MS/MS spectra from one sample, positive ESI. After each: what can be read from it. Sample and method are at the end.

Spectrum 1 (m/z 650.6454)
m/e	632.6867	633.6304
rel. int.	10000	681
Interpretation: Best ion formula, uncertain: C42H84NO3+. Much of the strong signal is not assigned to this ion. Retention time: 1526 s.

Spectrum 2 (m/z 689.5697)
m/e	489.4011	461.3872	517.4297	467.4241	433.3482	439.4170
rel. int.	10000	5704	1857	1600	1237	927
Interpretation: The ion is C41H78NaO6+. This scan alone may not settle the call. Retention time: 1513 s.

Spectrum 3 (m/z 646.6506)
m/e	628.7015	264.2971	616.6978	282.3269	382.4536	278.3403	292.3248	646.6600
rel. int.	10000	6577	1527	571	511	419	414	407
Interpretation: The ion is C43H84NO2+. This scan alone may not settle the call. Much of the strong signal is not assigned to this ion. Retention time: 1543 s.

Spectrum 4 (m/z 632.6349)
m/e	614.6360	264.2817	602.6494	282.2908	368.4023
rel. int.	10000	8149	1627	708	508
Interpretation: Best ion formula, uncertain: C42H82NO2+. This scan alone may not settle the call. Much of the strong signal is not assigned to this ion. Retention time: 1520 s.

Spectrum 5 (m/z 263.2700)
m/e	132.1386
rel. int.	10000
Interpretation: Best ion formula, uncertain: C14H35N2O2+. Retention time: 1562 s.
Peaks:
- 132.1386 = C7H18NO+

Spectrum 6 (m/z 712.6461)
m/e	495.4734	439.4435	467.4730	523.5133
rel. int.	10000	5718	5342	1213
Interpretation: The ion is C43H86NO6+. This scan alone may not settle the call. Retention time: 1556 s.

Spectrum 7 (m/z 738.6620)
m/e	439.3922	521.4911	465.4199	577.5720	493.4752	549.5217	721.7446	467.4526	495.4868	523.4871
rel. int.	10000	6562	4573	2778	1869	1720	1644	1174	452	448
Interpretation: The ion is C45H88NO6+. This scan alone may not settle the call. Retention time: 1564 s.

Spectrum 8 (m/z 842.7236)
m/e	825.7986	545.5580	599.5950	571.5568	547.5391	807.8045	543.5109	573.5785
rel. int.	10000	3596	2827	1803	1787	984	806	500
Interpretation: The ion is C53H96NO6+. This scan alone may not settle the call. Much of the strong signal is not assigned to this ion. Retention time: 1575 s.

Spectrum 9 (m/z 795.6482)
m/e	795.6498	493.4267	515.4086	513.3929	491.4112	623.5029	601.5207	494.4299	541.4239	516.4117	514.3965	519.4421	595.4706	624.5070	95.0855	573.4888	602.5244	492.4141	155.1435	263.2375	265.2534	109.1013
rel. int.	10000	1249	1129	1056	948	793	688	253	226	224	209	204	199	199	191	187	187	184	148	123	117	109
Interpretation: Best ion formula, uncertain: C49H88NaO6+. Retention time: 1567 s.
Peaks:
- 795.6498 = C49H88NaO6+ (precursor)
- 623.5029 = C39H68NaO4+
- 595.4706 = C37H64NaO4+
- 519.4421 = C33H59O4+
- 493.4267 = C31H57O4+
- 491.4112 = C31H55O4+
- 265.2534 = C18H33O+
- 263.2375 = C18H31O+
- 155.1435 = C10H19O+
- 109.1013 = C8H13+
- 95.0855 = C7H11+

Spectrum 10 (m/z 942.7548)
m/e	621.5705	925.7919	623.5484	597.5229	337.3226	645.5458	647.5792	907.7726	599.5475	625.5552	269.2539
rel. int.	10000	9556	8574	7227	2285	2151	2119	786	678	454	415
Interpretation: Best ion formula, uncertain: C61H100NO6+. Retention time: 1569 s.
Peaks:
- 647.5792 = C45H75O2+
- 645.5458 = C41H73O5+
- 597.5229 = C40H69O3+

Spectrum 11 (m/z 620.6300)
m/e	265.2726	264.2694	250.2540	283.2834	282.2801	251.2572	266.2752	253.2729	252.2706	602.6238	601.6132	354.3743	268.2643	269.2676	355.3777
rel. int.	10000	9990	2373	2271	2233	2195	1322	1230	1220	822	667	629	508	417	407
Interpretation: Likely inorganic or metal-containing ion. This scan alone may not settle the call. Retention time: 1497 s.

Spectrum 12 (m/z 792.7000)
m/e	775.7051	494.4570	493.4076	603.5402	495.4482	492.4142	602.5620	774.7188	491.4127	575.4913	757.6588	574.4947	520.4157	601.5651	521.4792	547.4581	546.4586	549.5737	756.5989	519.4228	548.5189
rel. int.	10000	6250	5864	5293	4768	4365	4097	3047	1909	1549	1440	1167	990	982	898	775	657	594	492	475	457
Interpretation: The ion is C49H92NO6+. What was isolated is the M+2 isotope of that ion. Retention time: 1568 s.

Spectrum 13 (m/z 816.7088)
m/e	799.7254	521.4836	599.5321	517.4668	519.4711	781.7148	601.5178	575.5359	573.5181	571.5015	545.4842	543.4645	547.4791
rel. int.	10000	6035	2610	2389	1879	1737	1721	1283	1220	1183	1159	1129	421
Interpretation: Best ion formula, uncertain: C51H94NO6+. This scan alone may not settle the call. Retention time: 1582 s.

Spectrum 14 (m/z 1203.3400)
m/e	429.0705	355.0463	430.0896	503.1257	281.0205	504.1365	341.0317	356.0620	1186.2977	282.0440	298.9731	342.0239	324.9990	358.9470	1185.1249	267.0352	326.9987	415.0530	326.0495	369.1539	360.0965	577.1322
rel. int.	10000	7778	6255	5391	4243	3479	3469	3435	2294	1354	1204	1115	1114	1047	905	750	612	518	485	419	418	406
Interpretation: Likely siloxane background ion. This scan alone may not settle the call. Retention time: 1549 s.

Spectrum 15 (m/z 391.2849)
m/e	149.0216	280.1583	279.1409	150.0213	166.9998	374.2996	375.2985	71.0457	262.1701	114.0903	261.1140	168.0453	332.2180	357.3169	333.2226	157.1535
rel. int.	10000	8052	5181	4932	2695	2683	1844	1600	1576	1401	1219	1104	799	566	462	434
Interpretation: Best ion formula, uncertain: C24H39O4+. Much of the strong signal is not assigned to this ion. Retention time: 1547 s.

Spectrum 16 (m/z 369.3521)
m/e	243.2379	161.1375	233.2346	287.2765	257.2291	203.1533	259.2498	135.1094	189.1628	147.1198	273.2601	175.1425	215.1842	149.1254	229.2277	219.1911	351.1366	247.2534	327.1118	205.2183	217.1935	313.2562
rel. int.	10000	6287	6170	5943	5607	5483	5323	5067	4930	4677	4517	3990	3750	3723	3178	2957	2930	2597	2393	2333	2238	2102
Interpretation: The ion is C27H45+. This scan alone may not settle the call. Much of the strong signal is not assigned to this ion. Retention time: 1547 s.

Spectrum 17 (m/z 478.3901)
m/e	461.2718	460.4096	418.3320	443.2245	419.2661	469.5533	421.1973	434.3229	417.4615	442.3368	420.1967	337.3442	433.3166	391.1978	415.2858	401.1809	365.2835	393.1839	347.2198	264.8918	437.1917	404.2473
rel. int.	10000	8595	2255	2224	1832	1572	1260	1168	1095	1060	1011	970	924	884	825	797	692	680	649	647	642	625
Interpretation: Best ion formula, uncertain: C29H52NO4+. Retention time: 1541 s.

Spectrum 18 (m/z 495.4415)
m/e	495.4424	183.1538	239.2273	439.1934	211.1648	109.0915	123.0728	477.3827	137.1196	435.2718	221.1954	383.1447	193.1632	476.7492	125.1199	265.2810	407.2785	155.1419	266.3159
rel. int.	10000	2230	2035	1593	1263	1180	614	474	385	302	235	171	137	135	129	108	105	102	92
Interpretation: The ion is C31H59O4+. This scan alone may not settle the call. Retention time: 1557 s.

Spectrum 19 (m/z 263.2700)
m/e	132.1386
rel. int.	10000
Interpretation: Best ion formula, uncertain: C14H35N2O2+. Retention time: 1509 s.
Peaks:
- 132.1386 = C7H18NO+

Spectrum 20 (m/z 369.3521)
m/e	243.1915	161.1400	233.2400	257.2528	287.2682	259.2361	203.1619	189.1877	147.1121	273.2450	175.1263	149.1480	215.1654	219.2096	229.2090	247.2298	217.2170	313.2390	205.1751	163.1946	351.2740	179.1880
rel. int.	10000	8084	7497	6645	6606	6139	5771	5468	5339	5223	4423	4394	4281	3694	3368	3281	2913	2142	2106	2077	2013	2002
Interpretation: The ion is C27H45+. This scan alone may not settle the call. Much of the strong signal is not assigned to this ion. Retention time: 1521 s.

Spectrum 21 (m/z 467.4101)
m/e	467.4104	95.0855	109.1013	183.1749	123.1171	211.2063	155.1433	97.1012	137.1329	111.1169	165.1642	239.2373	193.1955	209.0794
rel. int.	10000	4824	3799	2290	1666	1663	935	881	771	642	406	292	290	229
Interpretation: Best ion formula, uncertain: C29H55O4+. Retention time: 1516 s.
Peaks:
- 467.4104 = C29H55O4+ (precursor)
- 239.2373 = C16H31O+
- 211.2063 = C14H27O+
- 193.1955 = C14H25+
- 183.1749 = C12H23O+
- 165.1642 = C12H21+
- 155.1433 = C10H19O+
- 137.1329 = C10H17+
- 123.1171 = C9H15+
- 111.1169 = C8H15+
- 109.1013 = C8H13+
- 97.1012 = C7H13+
- 95.0855 = C7H11+

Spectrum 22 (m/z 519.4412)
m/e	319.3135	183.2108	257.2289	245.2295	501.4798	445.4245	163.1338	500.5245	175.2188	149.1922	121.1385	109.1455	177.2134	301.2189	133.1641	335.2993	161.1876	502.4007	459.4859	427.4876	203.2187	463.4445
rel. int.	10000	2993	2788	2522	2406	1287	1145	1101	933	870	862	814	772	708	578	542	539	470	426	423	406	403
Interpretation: Best ion formula, uncertain: C33H59O4+. This scan alone may not settle the call. Much of the strong signal is not assigned to this ion. Retention time: 1523 s.

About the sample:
MS platform: LTQ Velos ETD
Method: LC-MS/MS lipidomics, positive mode
Run type: pooled QC
Dataset: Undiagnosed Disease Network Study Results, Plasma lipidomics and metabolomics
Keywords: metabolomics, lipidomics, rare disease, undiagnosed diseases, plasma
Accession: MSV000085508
